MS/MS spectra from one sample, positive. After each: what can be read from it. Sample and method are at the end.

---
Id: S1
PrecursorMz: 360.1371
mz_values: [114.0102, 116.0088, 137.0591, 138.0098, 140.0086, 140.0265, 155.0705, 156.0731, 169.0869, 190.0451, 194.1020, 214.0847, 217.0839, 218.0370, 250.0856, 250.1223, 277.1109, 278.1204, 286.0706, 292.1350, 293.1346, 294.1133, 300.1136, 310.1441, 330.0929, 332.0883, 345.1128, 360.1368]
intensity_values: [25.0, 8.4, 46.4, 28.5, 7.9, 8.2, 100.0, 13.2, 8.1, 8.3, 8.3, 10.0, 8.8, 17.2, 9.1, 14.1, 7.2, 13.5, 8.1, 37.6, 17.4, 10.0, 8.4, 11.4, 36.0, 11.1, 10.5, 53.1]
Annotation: Fragments with one fitting formula: 155.0705 C8H11O3+. Formula: undetermined. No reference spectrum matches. tR 7.4 min.

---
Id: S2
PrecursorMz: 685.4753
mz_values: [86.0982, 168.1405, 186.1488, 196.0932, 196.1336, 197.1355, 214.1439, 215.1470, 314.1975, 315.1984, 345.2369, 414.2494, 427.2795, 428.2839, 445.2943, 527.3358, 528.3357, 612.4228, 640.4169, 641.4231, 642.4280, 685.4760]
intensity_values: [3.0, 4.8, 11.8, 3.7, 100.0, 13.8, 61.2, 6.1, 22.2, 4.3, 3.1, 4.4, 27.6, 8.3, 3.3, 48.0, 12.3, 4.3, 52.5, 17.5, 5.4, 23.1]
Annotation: [M+NH4]+ of C35H61N3O9; a weak lead is Enniatin I, CCC(C)C1OC(=O)C(C(C)C)N(C)C(=O)C(C(C)C)OC(=O)C(C(C)C)N(C)C(=O)C(C(C)CC)OC(=O)C(C(C)C)N(C)C1=O or something close to it. Estimated probability 0.52. tR 7.9 min.
Fragment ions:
  186.1488: C10H20NO2+
  196.1336: C11H18NO2+
  214.1439: C11H20NO3+
  314.1975: C16H28NO5+
  414.2494: C21H36NO7+
  427.2795: C22H39N2O6+
  527.3358: C32H47O6+
  612.4228: C32H58N3O8+ (loss of C3H7NO)
  640.4169: C33H58N3O9+ (loss of C2H7N)
  685.4760: C35H65N4O9+ precursor

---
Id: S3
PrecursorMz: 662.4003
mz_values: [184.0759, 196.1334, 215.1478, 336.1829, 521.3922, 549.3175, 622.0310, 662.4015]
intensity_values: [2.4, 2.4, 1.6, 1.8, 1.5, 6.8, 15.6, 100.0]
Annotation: Ion formula probably C33H57N3NaO9+. tR 7.9 min.

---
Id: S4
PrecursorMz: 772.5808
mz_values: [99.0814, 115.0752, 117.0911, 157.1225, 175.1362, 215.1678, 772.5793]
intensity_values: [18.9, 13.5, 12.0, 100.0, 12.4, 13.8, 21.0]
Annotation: Fragments with one fitting formula: 157.1225 C9H17O2+, 117.0911 C6H13O2+. Formula: undetermined. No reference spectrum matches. tR 8.1 min.

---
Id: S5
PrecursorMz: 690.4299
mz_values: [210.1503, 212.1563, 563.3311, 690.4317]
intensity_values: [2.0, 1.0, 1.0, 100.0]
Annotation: Ion formula probably C35H61N3NaO9+. tR 8.4 min.

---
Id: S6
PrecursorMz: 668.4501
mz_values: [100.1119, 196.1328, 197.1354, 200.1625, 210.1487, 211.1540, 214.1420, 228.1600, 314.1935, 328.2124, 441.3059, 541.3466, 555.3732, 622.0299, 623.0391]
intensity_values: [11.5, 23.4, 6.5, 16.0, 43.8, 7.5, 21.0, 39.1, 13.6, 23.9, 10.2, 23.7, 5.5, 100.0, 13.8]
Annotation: Ion formula C35H62N3O9+; adduct and structure open. Estimated probability 0.99. tR 8.4 min.
Fragment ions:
  100.1119: C6H14N+
  196.1328: C11H18NO2+
  210.1487: C12H20NO2+
  228.1600: C12H22NO3+
  314.1935: C11H28N3O7+
  328.2124: C17H30NO5+
  441.3059: C21H45O9+
  541.3466: C28H49N2O8+

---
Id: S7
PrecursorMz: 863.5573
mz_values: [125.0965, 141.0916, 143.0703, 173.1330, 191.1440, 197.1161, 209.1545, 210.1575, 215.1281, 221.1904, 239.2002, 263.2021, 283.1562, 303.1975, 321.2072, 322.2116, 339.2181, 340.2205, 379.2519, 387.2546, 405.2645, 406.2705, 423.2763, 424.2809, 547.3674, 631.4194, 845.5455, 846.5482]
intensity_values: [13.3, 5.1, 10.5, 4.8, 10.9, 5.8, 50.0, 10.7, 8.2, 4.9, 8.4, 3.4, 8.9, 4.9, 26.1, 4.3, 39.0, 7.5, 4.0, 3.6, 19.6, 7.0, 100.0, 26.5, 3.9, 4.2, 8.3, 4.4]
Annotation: Fragments with one fitting formula: 143.0703 C7H11O3+, 141.0916 C8H13O2+, 125.0965 C8H13O+. Formula: undetermined. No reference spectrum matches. tR 9.7 min.

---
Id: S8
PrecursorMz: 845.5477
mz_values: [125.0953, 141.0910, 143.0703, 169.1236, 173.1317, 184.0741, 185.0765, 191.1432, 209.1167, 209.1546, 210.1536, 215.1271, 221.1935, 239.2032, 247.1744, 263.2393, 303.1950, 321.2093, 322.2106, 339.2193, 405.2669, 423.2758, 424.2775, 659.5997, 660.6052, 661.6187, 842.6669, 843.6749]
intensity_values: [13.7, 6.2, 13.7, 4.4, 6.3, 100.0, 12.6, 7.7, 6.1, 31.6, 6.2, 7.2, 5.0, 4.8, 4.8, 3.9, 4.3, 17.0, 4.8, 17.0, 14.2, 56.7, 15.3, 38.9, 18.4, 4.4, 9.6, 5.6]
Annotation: Possibly a dimer of the ion at 423.2758. Fragments with one fitting formula: 173.1317 C13H17+, 143.0703 C7H11O3+. Formula: undetermined. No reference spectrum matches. tR 9.7 min.

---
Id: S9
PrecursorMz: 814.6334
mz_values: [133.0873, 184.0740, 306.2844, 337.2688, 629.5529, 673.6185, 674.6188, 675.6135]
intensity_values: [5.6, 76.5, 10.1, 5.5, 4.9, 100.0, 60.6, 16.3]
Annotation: Ion formula C46H89NO8P+; adduct and structure open. Estimated probability 0.98. tR 9.7 min.
Fragment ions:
  184.0740: C5H15NO4P+
  674.6188: C40H85NO4P+

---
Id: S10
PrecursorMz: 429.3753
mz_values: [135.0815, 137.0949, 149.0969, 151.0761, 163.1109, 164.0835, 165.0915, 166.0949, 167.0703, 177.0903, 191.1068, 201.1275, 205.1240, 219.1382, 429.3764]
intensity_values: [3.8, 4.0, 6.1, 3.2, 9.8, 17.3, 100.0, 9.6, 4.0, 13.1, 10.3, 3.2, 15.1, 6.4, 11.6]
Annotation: Likely formula C29H48O2 ([M+H]+, ion C29H49O2+). Estimated probability 0.74. tR 10.1 min.
Fragment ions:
  149.0969: C10H13O+
  163.1109: C11H15O+
  164.0835: C10H12O2+•
  165.0915: C10H13O2+
  177.0903: C11H13O2+
  191.1068: C12H15O2+
  219.1382: C14H19O2+
  429.3764: C29H49O2+ precursor
Candidates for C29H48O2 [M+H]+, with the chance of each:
  C=C(C)CCCC(C)CCCC(C)CCCC1(C)CCc2c(C)c(O)c(C)c(C)c2O1, p=30%
  C=C(C)C(CCC(C)CCCC(C)C)CCC1(C)CCc2c(C)c(O)c(C)c(C)c2O1, p=3%
  not listed, p=67%

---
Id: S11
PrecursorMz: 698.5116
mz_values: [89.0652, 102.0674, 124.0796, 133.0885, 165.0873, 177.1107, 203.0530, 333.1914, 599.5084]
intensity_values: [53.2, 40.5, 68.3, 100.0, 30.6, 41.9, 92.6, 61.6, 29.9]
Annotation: Ion formula probably C39H73NO7P+. This ion alone may not settle the call. tR 10.6 min.

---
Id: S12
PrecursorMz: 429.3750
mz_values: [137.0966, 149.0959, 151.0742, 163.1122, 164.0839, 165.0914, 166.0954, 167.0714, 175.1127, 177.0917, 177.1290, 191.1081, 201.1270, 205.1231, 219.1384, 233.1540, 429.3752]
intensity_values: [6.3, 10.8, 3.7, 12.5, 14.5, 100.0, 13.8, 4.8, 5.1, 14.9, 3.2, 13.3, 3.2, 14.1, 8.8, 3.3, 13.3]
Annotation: Likely formula C29H48O2 ([M+H]+, ion C29H49O2+). Estimated probability 0.74. tR 10.6 min.
Fragment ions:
  137.0966: C9H13O+
  149.0959: C10H13O+
  163.1122: C11H15O+
  164.0839: C10H12O2+•
  165.0914: C10H13O2+
  175.1127: C12H15O+
  177.0917: C11H13O2+
  205.1231: C13H17O2+
  219.1384: C14H19O2+
  429.3752: C29H49O2+ precursor
Candidates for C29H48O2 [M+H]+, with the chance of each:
  C=C(C)CCCC(C)CCCC(C)CCCC1(C)CCc2c(C)c(O)c(C)c(C)c2O1, p=30%
  C=C(C)C(CCC(C)CCCC(C)C)CCC1(C)CCc2c(C)c(O)c(C)c(C)c2O1, p=3%
  not listed, p=67%

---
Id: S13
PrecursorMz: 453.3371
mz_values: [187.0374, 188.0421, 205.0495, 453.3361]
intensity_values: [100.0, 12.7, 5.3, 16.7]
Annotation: Ion formula probably C28H46NaO3+. Estimated probability 0.58. tR 10.6 min.
Fragment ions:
  187.0374: C9H8NaO3+
  453.3361: C28H46NaO3+ precursor
Candidates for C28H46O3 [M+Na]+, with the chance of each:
  Cc1c(O)cc2c(c1C=O)OC(C)(CCCC(C)CCCC(C)CCCC(C)C)CC2, p=11%
  Cc1cc(O)c(C=O)c2c1OC(C)(CCCC(C)CCCC(C)CCCC(C)C)CC2, p=10%
  CC(=O)c1c(O)ccc2c1OC(C)(CCCC(C)CCCC(C)CCCC(C)C)CC2, p=6%
  CC(=O)c1cc2c(cc1O)OC(C)(CCCC(C)CCCC(C)CCCC(C)C)CC2, p=4%
  not listed, p=69%

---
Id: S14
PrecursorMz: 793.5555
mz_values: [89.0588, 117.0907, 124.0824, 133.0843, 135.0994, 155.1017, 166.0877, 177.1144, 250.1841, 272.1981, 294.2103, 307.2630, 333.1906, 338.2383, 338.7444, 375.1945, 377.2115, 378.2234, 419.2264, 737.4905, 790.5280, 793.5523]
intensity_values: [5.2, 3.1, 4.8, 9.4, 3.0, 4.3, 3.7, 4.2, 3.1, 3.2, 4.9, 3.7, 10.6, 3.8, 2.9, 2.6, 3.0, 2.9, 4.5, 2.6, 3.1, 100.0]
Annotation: Ion formula probably C45H79NO8P+. The selected precursor is its M+1 isotope peak. tR 10.7 min.

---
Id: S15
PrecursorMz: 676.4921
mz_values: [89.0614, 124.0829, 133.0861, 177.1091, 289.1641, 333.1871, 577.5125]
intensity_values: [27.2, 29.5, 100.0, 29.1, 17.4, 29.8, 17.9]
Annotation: Ion formula probably C36H71NO8P+. This spectrum alone may not be enough to confirm it. tR 10.7 min.

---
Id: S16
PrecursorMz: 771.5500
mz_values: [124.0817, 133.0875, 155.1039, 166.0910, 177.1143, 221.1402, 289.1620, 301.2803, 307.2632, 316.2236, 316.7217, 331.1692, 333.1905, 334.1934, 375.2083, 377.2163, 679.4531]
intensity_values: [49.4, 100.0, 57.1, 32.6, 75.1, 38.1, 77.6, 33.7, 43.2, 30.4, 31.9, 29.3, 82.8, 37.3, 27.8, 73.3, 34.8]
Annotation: Ion formula probably C43H80O9P+. This ion alone may not settle the call. tR 10.7 min.

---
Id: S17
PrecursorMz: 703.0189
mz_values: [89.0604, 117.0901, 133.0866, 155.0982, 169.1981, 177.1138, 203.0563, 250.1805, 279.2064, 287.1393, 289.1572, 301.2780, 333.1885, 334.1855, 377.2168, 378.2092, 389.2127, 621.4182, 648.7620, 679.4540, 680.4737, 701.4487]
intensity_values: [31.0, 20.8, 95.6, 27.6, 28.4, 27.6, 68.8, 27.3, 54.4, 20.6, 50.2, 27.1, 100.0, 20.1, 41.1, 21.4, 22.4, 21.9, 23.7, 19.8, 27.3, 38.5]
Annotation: Fragments with one fitting formula: 133.0866 C6H13O3+, 89.0604 C4H9O2+. Possible markers: 133.0866 (polyethylene glycol unit), 89.0604 (polyethylene glycol unit). Formula: undetermined. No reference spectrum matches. tR 10.9 min.

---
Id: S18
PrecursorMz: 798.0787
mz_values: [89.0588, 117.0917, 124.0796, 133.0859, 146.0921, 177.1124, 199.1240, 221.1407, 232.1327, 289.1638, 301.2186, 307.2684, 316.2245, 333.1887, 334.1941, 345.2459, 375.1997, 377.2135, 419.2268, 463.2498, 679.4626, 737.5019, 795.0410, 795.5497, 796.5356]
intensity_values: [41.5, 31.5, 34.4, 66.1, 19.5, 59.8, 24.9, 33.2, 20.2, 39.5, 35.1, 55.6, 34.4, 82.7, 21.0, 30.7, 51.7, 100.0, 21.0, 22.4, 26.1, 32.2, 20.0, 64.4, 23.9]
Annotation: Fragments with one fitting formula: 146.0921 C5H12N3O2+, 117.0917 C6H13O2+, 89.0588 C4H9O2+. Possible markers: 89.0588 (polyethylene glycol unit). Formula: undetermined. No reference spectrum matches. tR 10.9 min.

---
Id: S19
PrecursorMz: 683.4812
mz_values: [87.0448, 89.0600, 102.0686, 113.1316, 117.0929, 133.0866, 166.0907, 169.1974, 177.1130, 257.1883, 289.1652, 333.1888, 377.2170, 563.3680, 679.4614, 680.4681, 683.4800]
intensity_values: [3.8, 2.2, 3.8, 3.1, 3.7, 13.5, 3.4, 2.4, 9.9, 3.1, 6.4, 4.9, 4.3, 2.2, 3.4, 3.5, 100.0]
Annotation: Fragments with one fitting formula: 133.0866 C6H13O3+, 113.1316 C8H17+, 89.0600 C4H9O2+, 87.0448 C4H7O2+. Possible markers: 133.0866 (polyethylene glycol unit), 89.0600 (polyethylene glycol unit). Formula: undetermined. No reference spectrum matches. tR 10.9 min.

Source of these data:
Source given for the study: food metagenome
MS platform: maXis
Study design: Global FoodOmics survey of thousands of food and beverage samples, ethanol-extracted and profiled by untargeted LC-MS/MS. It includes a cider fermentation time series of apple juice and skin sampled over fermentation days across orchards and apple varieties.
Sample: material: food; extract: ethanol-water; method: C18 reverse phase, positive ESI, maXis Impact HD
Study: GFOP - Food - Plate1-26;28
